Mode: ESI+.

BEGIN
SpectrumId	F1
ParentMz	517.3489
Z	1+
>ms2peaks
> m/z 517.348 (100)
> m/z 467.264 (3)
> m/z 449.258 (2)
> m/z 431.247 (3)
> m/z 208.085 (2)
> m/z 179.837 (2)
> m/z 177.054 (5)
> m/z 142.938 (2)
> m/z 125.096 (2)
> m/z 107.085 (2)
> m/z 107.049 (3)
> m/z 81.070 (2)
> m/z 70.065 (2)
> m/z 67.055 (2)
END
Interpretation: Fragments with one fitting formula: 107.085 C8H11+, 81.070 C6H9+, 70.065 C4H8N+, 67.055 C5H7+. Retention time: 268 s.

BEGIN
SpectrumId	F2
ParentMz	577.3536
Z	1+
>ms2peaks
> m/z 577.356 (100) "C27H54NaO11+ (precursor)"
> m/z 542.114 (2)
> m/z 506.337 (16)
> m/z 505.334 (60)
> m/z 431.278 (3)
> m/z 331.809 (2)
> m/z 177.055 (3) "C10H9O3+"
> m/z 168.038 (11)
> m/z 151.011 (9)
> m/z 116.946 (2)
> m/z 107.086 (3) "C8H11+"
> m/z 95.085 (3) "C7H11+"
> m/z 79.054 (3) "C6H7+"
> m/z 71.086 (2)
END
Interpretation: Ion formula probably C27H54NaO11+. A better scan would help confirm this. Confidence 0.73. Retention time: 259 s.
Candidates for C27H54O11 [M+Na]+, with the chance of each: CCCCCCCCOCCOCCOCCOCCOCCOCCOCCOCCOCCC(=O)O: 32%; none of these: 68%

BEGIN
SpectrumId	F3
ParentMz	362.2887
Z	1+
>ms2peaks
> m/z 277.216 (45) "C18H29O2+"
> m/z 203.127 (25) "C10H19O4+"
> m/z 195.137 (29) "C12H19O2+"
> m/z 187.132 (38) "C10H19O3+"
> m/z 173.117 (100) "C9H17O3+"
> m/z 155.106 (47) "C9H15O2+"
> m/z 135.116 (19) "C10H15+"
> m/z 125.096 (31) "C8H13O+"
> m/z 109.101 (55) "C8H13+"
> m/z 107.085 (19) "C8H11+"
> m/z 81.070 (34) "C6H9+"
> m/z 71.049 (24) "C4H7O+"
> m/z 67.054 (30) "C5H7+"
> m/z 57.070 (24) "C4H9+"
END
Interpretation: Likely formula C19H36O5 ([M+NH4]+, ion C19H40NO5+). Likely class: Fatty Acyls. Confidence 0.96. Retention time: 269 s.

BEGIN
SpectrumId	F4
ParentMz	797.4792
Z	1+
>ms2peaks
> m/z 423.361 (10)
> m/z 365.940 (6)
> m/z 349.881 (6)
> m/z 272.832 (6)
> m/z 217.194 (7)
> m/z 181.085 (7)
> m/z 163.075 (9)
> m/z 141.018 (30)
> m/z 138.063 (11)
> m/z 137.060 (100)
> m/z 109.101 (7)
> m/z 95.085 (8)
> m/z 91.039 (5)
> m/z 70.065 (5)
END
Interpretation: Fragments with one fitting formula: 109.101 C8H13+, 95.085 C7H11+, 91.039 C3H7O3+. Retention time: 266 s.

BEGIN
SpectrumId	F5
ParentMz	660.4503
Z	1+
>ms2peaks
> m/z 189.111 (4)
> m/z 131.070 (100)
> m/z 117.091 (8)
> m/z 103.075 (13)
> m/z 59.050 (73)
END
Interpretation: Fragments with one fitting formula: 59.050 C3H7O+. Tentative formulas, best first: C35H66NO8S+ (85% of fragment height). Retention time: 262 s.

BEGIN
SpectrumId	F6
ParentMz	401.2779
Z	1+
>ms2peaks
> m/z 401.277 (100) "C22H38N2NaO3+ (precursor)"
> m/z 245.226 (7) "C18H29+"
> m/z 147.117 (5) "C11H15+"
> m/z 135.117 (5) "C10H15+"
> m/z 122.027 (12)
> m/z 121.101 (5) "C9H13+"
> m/z 111.117 (5) "C8H15+"
> m/z 109.101 (7) "C8H13+"
> m/z 107.085 (5) "C8H11+"
> m/z 97.101 (6) "C7H13+"
> m/z 95.085 (7) "C7H11+"
> m/z 83.085 (7) "C6H11+"
> m/z 81.070 (10) "C6H9+"
> m/z 69.070 (8) "C5H9+"
END
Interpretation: Ion formula probably C22H38N2NaO3+. This ion alone may not settle the call. Confidence 0.57. Retention time: 272 s.

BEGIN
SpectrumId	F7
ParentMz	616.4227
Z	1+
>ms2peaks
> m/z 447.346 (3)
> m/z 208.060 (35) "C10H10NO4+"
> m/z 190.050 (12) "C10H8NO3+"
> m/z 175.134 (5) "C9H19O3+"
> m/z 163.058 (4)
> m/z 162.055 (29) "C9H8NO2+"
> m/z 140.068 (49)
> m/z 131.070 (100) "C6H11O3+"
> m/z 117.091 (16) "C6H13O2+"
> m/z 117.054 (5) "C5H9O3+"
> m/z 103.075 (20) "C5H11O2+"
> m/z 90.099 (3)
> m/z 59.050 (100) "C3H7O+"
END
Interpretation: Ion formula probably C29H62NO12+. Confidence 0.72. Retention time: 263 s.

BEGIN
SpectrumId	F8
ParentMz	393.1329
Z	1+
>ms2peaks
> m/z 300.094 (11)
> m/z 299.090 (54) "C17H15O5+"
> m/z 197.044 (6) "C9H9O5+"
> m/z 180.037 (10)
> m/z 179.034 (100) "C9H7O4+"
END
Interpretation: Likely formula C23H20O6 ([M+H]+, ion C23H21O6+). Likely class: Diarylheptanoids. Confidence 0.89. Retention time: 264 s.
Candidates for C23H20O6 [M+H]+, with the chance of each: COc1cc(O)c(Cc2ccccc2O)c(O)c1C(=O)C=Cc1ccc(O)cc1: 7%; COc1cc(O)c(Cc2ccccc2O)c2c1C(=O)CC(c1ccc(O)cc1)O2 (in silico): 4%; Methylphelligrin B, COc1cc(O)c2c(c1Cc1ccccc1O)OC(c1ccc(O)cc1)CC2=O: 4%; none of these: 85%

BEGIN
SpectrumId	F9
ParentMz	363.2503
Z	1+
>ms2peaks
> m/z 363.251 (100) "C20H36NaO4+ (precursor)"
> m/z 279.231 (17) "C18H31O2+"
> m/z 189.112 (11) "C9H17O4+"
> m/z 173.117 (46) "C9H17O3+"
> m/z 155.143 (32) "C10H19O+"
> m/z 155.107 (18) "C9H15O2+"
> m/z 149.024 (18)
> m/z 125.096 (14) "C8H13O+"
> m/z 123.117 (13) "C9H15+"
> m/z 109.101 (19) "C8H13+"
> m/z 81.070 (35) "C6H9+"
> m/z 71.049 (41) "C4H7O+"
> m/z 67.055 (18) "C5H7+"
> m/z 57.070 (17) "C4H9+"
END
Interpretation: Ion formula probably C20H36NaO4+. Confidence 0.70. Retention time: 264 s.

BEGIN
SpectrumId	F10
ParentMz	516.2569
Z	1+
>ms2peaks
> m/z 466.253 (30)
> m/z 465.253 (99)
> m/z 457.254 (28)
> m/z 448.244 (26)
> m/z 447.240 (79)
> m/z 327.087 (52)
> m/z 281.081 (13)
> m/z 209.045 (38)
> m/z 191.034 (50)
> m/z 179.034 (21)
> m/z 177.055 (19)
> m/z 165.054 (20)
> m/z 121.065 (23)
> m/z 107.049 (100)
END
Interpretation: Fragments with one fitting formula: 107.049 C7H7O+. Retention time: 272 s.

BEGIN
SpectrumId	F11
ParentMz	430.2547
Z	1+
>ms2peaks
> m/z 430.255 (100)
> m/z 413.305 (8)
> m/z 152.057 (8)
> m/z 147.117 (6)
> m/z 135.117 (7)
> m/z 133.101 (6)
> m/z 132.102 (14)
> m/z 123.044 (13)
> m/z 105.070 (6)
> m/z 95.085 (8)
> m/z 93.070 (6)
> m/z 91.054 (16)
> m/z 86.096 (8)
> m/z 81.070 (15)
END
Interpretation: Fragments with one fitting formula: 147.117 C11H15+, 135.117 C10H15+, 133.101 C10H13+, 123.044 C7H7O2+, 105.070 C8H9+, 95.085 C7H11+, 93.070 C7H9+, 91.054 C7H7+, 86.096 C5H12N+, 81.070 C6H9+. Tentative formulas, best first: C20H36N3O7+ (86% of fragment height). Retention time: 266 s.

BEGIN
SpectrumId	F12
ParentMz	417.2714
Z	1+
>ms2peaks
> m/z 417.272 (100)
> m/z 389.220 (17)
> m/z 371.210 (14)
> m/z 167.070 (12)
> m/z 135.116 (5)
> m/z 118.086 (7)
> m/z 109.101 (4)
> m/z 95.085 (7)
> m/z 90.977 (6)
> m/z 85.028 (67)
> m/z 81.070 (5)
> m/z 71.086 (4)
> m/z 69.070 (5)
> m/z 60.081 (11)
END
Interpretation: Fragments with one fitting formula: 135.116 C10H15+, 118.086 C5H12NO2+, 109.101 C8H13+, 95.085 C7H11+, 85.028 C4H5O2+, 81.070 C6H9+, 71.086 C5H11+, 69.070 C5H9+, 60.081 C3H10N+. Retention time: 263 s.

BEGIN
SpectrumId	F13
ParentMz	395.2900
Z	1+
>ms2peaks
> m/z 395.289 (28) "C22H39N2O4+ (precursor)"
> m/z 377.280 (17) "C22H37N2O3+"
> m/z 359.269 (23) "C22H35N2O2+"
> m/z 300.094 (53)
> m/z 299.091 (18)
> m/z 289.153 (51)
> m/z 255.173 (22)
> m/z 229.133 (18)
> m/z 180.037 (74)
> m/z 179.034 (100) "C9H7O4+"
> m/z 107.049 (21) "C7H7O+"
> m/z 95.085 (18) "C7H11+"
> m/z 81.070 (23) "C6H9+"
> m/z 70.065 (38) "C4H8N+"
END
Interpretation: Ion formula probably C22H39N2O4+. Confidence 0.53. Retention time: 263 s.

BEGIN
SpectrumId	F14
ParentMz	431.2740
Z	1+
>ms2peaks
> m/z 431.276 (100) "C24H40NaO5+ (precursor)"
> m/z 390.272 (1)
> m/z 389.267 (3)
> m/z 353.247 (3)
> m/z 287.221 (3) "C16H31O4+"
> m/z 165.091 (1) "C10H13O2+"
> m/z 133.101 (1) "C10H13+"
> m/z 121.101 (1) "C9H13+"
> m/z 109.101 (1) "C8H13+"
> m/z 107.085 (1) "C8H11+"
> m/z 95.085 (2) "C7H11+"
> m/z 85.028 (11) "C4H5O2+"
> m/z 81.070 (2) "C6H9+"
> m/z 60.081 (2)
END
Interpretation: Tentatively Muricholic acid, CC(CCC(=O)O)C1CCC2C3C(O)C(O)C4CC(O)CCC4(C)C3CCC12C or a related isomer (C24H40O5, [M+Na]+). A better scan would help confirm this. Confidence 0.51. Retention time: 257 s.
Candidates for C24H40O5 [M+Na]+, with the chance of each: Muricholic acid, CC(CCC(=O)O)C1CCC2C3C(O)C(O)C4CC(O)CCC4(C)C3CCC12C: 9%; 3alpha,11beta,12beta-Trihydroxy-5beta-cholan-24-oic Acid, CC(CCC(=O)O)C1CCC2C3CCC4CC(O)CCC4(C)C3C(O)C(O)C12C: 5%; 1,3,12-Trihydroxycholan-24-oic acid, CC(CCC(=O)O)C1CCC2C3CCC4CC(O)CC(O)C4(C)C3CC(O)C12C: 4%; none of these: 82%

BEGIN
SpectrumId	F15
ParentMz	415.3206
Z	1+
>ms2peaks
> m/z 415.319 (13) "C27H43O3+ (precursor)"
> m/z 397.310 (38) "C27H41O2+"
> m/z 357.277 (15) "C24H37O2+"
> m/z 351.147 (14)
> m/z 161.132 (13) "C12H17+"
> m/z 147.117 (9) "C11H15+"
> m/z 145.101 (9) "C11H13+"
> m/z 135.116 (10) "C10H15+"
> m/z 121.101 (9) "C9H13+"
> m/z 118.086 (100)
> m/z 109.101 (12) "C8H13+"
> m/z 107.085 (14) "C8H11+"
> m/z 95.086 (19) "C7H11+"
> m/z 81.070 (16) "C6H9+"
END
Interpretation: The ion is C27H43O3+. Likely class: Steroids and steroid derivatives. Confidence 0.98. Retention time: 266 s.

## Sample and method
Organism or sample type: Mus musculus
MS platform: Q Exactive
Strain: C57BL/6N
Material: feces
Method: C18 UHPLC, Q Exactive, positive mode
Project: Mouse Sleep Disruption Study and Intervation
Tags: Sleep Disruption
MassIVE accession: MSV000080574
